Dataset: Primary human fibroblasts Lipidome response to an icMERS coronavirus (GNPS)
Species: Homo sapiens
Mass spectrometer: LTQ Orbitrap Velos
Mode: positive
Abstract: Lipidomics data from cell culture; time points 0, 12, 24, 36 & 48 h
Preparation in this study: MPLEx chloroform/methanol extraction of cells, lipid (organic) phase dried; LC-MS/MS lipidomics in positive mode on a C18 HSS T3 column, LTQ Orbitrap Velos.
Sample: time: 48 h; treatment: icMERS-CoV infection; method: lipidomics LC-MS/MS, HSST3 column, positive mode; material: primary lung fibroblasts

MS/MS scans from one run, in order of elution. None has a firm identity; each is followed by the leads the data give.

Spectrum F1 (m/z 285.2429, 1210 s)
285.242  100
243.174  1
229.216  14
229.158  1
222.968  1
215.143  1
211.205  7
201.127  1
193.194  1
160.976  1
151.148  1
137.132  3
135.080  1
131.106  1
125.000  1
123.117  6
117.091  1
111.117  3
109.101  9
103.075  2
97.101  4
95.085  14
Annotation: A weak lead: MG 14:0, C17H34O4, [M+H-H2O]+. Estimated probability 0.59.
Assigned peaks: 95.085 C7H11+; 97.101 C7H13+; 103.075 C5H11O2+; 109.101 C8H13+; 111.117 C8H15+; 117.091 C6H13O2+; 123.117 C9H15+; 131.106 C7H15O2+; 135.080 C9H11O+; 137.132 C10H17+; 151.148 C11H19+; 193.194 C14H25+; 211.205 C14H27O+; 229.216 C14H29O2+; 285.242 C17H33O3+ precursor

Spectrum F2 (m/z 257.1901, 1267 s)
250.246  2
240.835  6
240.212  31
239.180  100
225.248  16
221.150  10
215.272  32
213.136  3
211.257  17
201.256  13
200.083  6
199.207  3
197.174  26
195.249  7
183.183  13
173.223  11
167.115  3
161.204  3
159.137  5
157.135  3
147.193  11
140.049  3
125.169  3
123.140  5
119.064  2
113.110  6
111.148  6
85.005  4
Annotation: Tentative composition C18H25O+.

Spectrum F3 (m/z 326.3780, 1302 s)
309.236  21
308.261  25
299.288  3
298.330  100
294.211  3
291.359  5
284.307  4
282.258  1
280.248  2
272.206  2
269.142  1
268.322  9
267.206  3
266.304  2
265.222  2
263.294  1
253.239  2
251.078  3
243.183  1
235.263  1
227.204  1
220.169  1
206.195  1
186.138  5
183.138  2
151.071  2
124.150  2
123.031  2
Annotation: Tentative composition C22H48N+. Much of the strong signal is not assigned to this ion.

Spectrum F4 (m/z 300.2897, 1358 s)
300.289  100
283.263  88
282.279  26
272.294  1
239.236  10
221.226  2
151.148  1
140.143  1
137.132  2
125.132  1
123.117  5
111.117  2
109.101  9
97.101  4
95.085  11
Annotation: Likely Palmitoylethanolamide, CCCCCCCCCCCCCCCC(=O)NCCO or a close isomer (C18H37NO2, [M+H]+). Class: Organonitrogen compounds. Estimated probability 0.74.
Chance of each structure for C18H37NO2 [M+H]+: Palmitoylethanolamide, CCCCCCCCCCCCCCCC(=O)NCCO 0.74; 2-aminoethyl hexadecanoate, CCCCCCCCCCCCCCCC(=O)OCCN 0.04; not listed 0.22
Assigned peaks: 95.085 C7H11+; 97.101 C7H13+; 109.101 C8H13+; 123.117 C9H15+; 239.236 C16H31O+; 282.279 C18H36NO+; 283.263 C18H35O2+; 300.289 C18H38NO2+ precursor

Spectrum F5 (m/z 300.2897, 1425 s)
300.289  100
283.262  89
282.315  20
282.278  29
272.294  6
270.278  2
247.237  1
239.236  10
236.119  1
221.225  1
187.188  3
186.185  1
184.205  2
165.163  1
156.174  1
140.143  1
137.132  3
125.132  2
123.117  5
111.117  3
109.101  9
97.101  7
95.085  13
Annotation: Tentatively Palmitoylethanolamide, CCCCCCCCCCCCCCCC(=O)NCCO or a related isomer (C18H37NO2, [M+H]+). Class: Organonitrogen compounds. Estimated probability 0.59.
Chance of each structure for C18H37NO2 [M+H]+: Palmitoylethanolamide, CCCCCCCCCCCCCCCC(=O)NCCO 0.59; 2-aminoethyl hexadecanoate, CCCCCCCCCCCCCCCC(=O)OCCN 0.03; not listed 0.38
Assigned peaks: 95.085 C7H11+; 97.101 C7H13+; 109.101 C8H13+; 123.117 C9H15+; 239.236 C16H31O+; 272.294 C17H38NO+; 282.278 C18H36NO+; 283.262 C18H35O2+; 300.289 C18H38NO2+ precursor

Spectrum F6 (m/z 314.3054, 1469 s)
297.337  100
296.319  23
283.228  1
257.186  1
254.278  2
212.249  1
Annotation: Tentative composition C19H40NO2+. Much of the strong signal is not assigned to this ion.

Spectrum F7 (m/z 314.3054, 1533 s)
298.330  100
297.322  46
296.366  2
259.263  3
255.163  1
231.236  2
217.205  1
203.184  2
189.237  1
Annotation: Tentative composition C19H40NO2+. Much of the strong signal is not assigned to this ion.

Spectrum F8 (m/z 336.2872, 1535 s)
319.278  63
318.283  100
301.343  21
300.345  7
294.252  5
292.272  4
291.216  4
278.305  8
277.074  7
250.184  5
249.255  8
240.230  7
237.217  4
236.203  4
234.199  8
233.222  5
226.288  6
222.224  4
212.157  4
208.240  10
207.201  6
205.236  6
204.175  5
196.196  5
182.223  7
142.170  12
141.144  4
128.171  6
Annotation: Tentative composition C19H39NNaO2+. This ion alone may not settle the call.

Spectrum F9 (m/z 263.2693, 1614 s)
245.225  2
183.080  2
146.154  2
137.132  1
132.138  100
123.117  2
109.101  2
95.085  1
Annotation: Tentative composition C14H35N2O2+. This scan alone may not settle the call. Estimated probability 0.66.
Assigned peaks: 132.138 C7H18NO+

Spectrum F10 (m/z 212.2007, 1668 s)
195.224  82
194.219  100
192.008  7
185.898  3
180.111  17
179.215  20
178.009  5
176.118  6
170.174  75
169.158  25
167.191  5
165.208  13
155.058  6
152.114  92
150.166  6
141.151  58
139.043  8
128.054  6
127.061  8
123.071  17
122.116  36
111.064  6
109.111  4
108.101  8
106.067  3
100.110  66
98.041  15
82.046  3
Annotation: Tentative composition C13H26NO+. Much of the strong signal is not assigned to this ion.

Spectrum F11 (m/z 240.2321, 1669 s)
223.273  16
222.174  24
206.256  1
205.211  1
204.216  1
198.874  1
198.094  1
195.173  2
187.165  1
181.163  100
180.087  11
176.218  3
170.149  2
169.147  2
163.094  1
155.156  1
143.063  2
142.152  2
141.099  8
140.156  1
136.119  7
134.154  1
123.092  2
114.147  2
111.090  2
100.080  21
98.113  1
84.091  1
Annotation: Tentative composition C15H30NO+. Much of the strong signal is not assigned to this ion.

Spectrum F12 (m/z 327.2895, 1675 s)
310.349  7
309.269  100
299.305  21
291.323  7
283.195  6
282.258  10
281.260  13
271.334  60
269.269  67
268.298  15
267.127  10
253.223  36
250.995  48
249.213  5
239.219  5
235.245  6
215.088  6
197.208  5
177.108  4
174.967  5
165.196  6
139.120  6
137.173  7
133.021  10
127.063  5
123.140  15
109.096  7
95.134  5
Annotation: Ion formula C20H39O3+; adduct and structure open. This scan alone may not settle the call. Much of the strong signal is not assigned to this ion.

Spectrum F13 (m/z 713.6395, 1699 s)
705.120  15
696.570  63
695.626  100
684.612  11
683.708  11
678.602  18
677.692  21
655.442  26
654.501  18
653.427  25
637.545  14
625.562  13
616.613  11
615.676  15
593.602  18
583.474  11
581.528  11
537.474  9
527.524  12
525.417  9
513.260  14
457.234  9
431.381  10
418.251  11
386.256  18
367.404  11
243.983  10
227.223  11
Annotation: Losses from the precursor: H2O to 695.626, H2O + NH3 to 678.602.

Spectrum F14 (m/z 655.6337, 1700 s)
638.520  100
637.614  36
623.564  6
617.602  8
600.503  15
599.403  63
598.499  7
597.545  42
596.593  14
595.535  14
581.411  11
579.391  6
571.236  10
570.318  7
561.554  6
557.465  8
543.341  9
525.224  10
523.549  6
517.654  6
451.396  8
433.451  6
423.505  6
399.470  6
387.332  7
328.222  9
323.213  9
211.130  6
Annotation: Tentative composition C40H83N2O4+. This ion alone may not settle the call. Much of the strong signal is not assigned to this ion.

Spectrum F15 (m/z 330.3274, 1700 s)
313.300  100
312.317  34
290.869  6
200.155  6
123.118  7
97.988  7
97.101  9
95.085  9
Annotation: Tentative composition C20H42NO2+. The selected precursor is its M+2 isotope peak.
